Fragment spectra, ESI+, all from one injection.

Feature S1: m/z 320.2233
83.0866 (7, C6H11+), 95.0842 (7, C7H11+), 103.0510 (11), 107.9704 (5), 120.0802 (58, C8H10N+), 121.0742 (9), 123.0814 (7, C8H11O+), 125.9845 (6), 149.0776 (8), 155.1419 (5, C10H19O+), 165.8007 (6), 166.0527 (6), 166.0859 (100, C9H12NO2+), 167.0878 (6), 202.9028 (12), 228.8979 (6), 251.9846 (13), 253.1128 (6), 274.1515 (6), 290.9457 (6), 307.0701 (7), 317.1053 (11)
Call: Tentatively Phe-C10:0, CCCCCCCCCC(=O)NC(Cc1ccccc1)C(=O)O or a related isomer (C19H29NO3, [M+H]+). Class: Carboxylic acids and derivatives. Observed at 275 s.
Structure candidates for C19H29NO3 [M+H]+, most likely first: Phe-C10:0, CCCCCCCCCC(=O)NC(Cc1ccccc1)C(=O)O, p=0.43; 2-(3,7-dimethyloctanoylamino)-3-phenylpropanoic acid, CC(C)CCCC(C)CC(=O)NC(Cc1ccccc1)C(=O)O, p=0.05; not listed, p=0.52

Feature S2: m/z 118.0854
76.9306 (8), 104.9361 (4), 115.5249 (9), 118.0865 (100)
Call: Best ion formula, uncertain: C5H12NO2+. This scan alone may not settle the call. Observed at 332 s.

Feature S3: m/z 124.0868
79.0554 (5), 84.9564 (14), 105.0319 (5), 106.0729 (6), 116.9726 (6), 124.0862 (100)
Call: Best ion formula, uncertain: C6H10N3+. This scan alone may not settle the call. Observed at 290 s.

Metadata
Sample origin: Escherichia coli
MS platform: maXis 4G
Preparation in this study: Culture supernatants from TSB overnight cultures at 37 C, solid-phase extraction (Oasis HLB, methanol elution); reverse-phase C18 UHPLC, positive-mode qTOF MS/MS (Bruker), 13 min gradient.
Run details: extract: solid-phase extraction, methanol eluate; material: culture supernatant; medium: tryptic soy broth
Study: AMG Bloom Attack
Repository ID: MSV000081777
